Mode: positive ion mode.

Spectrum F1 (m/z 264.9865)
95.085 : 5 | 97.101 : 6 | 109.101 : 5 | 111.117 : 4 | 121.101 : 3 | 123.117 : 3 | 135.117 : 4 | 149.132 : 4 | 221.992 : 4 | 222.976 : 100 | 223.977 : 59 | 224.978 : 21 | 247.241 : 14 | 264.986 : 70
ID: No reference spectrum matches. No confident formula. Precursor loses C2H2O to 222.976. RT 89.7 min.

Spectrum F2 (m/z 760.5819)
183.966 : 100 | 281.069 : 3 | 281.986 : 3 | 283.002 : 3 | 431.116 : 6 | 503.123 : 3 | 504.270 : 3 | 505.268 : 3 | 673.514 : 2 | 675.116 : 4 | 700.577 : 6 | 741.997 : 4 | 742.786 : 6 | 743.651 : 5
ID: Ion formula C42H83NO8P+; adduct and structure open. A better scan would help confirm this. Some main peaks are unassigned, so the spectrum may be mixed. RT 89.9 min.

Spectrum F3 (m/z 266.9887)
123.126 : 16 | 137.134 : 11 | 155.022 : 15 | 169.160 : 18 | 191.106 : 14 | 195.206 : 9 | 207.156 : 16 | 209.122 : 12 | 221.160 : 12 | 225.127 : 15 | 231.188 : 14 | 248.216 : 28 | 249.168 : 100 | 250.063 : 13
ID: Likely inorganic or metal-containing ion. A better scan would help confirm this. RT 89.9 min.

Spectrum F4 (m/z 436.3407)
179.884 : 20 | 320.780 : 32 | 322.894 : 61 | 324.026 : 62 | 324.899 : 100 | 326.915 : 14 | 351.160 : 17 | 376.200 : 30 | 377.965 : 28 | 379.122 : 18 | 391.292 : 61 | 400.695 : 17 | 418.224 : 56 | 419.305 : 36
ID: Best ion formula, uncertain: C26H46NO4+. A better scan would help confirm this. Some main peaks are unassigned, so the spectrum may be mixed. RT 89.5 min.

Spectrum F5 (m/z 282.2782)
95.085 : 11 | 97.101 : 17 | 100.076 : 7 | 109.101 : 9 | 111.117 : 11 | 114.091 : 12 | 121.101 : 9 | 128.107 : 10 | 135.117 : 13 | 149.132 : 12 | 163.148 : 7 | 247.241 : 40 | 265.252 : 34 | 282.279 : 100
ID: A weak lead: FA 18:1 amide, C18H35NO, [M+H]+. RT 90.0 min.
Peak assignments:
  282.279 = C18H36NO+ precursor
  265.252 = C18H33O+ loss of NH3
  247.241 = C18H31+ loss of H2O + NH3
  149.132 = C11H17+ loss of C7H19NO
  135.117 = C10H15+ loss of C8H21NO
  128.107 = C7H14NO+ loss of C11H22
  121.101 = C9H13+ loss of C9H23NO
  114.091 = C6H12NO+ loss of C12H24
  111.117 = C8H15+ loss of C10H21NO
  109.101 = C8H13+ loss of C10H23NO
  100.076 = C5H10NO+ loss of C13H26
  97.101 = C7H13+ loss of C11H23NO
  95.085 = C7H11+ loss of C11H25NO

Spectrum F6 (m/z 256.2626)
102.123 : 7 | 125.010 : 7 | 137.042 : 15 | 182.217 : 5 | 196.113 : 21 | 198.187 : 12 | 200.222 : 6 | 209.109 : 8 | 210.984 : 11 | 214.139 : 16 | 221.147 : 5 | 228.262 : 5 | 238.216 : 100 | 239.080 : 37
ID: Best ion formula, uncertain: C16H34NO+. Some main peaks are unassigned, so the spectrum may be mixed. RT 89.6 min.

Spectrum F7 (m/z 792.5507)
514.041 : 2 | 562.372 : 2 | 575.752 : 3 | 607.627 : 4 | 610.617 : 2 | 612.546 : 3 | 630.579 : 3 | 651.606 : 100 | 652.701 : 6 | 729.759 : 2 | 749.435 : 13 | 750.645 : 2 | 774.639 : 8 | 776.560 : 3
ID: Best ion formula, uncertain: C45H79NO8P+. Some main peaks are unassigned, so the spectrum may be mixed. RT 90.0 min.

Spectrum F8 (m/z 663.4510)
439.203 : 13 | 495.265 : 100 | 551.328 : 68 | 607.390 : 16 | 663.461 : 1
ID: [M+H]+ of C42H63O4P, probably Tris(2,4-di-tert-butylphenyl)phosphate, CC(C)(C)c1ccc(OP(=O)(Oc2ccc(C(C)(C)C)cc2C(C)(C)C)Oc2ccc(C(C)(C)C)cc2C(C)(C)C)c(C(C)(C)C)c1. RT 89.7 min.
Peak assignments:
  607.390 = C38H56O4P+ loss of C4H8
  551.328 = C34H48O4P+ loss of C8H16
  495.265 = C30H40O4P+ loss of C12H24
  439.203 = C26H32O4P+
Candidates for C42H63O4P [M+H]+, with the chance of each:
  Tris(2,4-di-tert-butylphenyl)phosphate, CC(C)(C)c1ccc(OP(=O)(Oc2ccc(C(C)(C)C)cc2C(C)(C)C)Oc2ccc(C(C)(C)C)cc2C(C)(C)C)c(C(C)(C)C)c1: 0.80
  tris(3,5-ditert-butylphenyl) phosphate, CC(C)(C)c1cc(OP(=O)(Oc2cc(C(C)(C)C)cc(C(C)(C)C)c2)Oc2cc(C(C)(C)C)cc(C(C)(C)C)c2)cc(C(C)(C)C)c1: 0.04
  not listed: 0.16

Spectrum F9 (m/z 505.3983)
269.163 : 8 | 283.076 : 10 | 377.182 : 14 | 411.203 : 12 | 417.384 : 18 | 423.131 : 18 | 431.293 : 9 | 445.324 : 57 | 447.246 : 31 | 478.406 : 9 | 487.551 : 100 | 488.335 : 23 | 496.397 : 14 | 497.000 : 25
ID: Best ion formula, uncertain: C30H53N2O4+. A better scan would help confirm this. Some main peaks are unassigned, so the spectrum may be mixed. RT 90.0 min.

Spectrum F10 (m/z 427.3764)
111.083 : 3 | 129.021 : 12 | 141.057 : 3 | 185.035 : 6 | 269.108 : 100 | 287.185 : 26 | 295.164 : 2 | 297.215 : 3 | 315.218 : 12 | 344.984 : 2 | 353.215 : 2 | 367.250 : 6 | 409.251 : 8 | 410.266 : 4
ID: Ion formula C26H51O4+; adduct and structure open. A better scan would help confirm this. Some main peaks are unassigned, so the spectrum may be mixed. RT 89.7 min.

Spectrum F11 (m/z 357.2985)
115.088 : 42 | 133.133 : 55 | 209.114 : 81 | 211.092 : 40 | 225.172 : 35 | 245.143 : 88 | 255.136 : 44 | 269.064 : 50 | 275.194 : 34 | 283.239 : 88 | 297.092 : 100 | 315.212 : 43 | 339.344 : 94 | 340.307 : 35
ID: Best ion formula, uncertain: C21H41O4+. A better scan would help confirm this. Some main peaks are unassigned, so the spectrum may be mixed. RT 89.6 min.

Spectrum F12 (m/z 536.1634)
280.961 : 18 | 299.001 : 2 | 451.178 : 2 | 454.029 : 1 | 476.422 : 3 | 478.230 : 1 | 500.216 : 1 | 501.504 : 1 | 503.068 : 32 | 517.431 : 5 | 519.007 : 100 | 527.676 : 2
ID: Likely siloxane background ion. A better scan would help confirm this. RT 89.8 min.

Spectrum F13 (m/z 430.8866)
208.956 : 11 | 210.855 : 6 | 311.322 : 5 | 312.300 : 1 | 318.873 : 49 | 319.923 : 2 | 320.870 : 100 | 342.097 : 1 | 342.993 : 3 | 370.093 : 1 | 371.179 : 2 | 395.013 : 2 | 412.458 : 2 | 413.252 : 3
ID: Likely inorganic or metal-containing ion. A better scan would help confirm this. RT 89.8 min.

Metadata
Species: Mus musculus
Instrument: LTQ Orbitrap Velos
Preparation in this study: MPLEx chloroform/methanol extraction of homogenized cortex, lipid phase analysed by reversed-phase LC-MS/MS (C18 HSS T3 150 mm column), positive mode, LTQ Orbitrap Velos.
Time: 4 days
Extract: MPLEx chloroform/methanol, lipid phase
Treatment: West Nile virus E218A mutant
Strain: C57BL/6J
Method: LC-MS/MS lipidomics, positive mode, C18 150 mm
Material: brain cortex
Study: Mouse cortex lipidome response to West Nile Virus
Tags: omics, lipidomics, WNV
MassIVE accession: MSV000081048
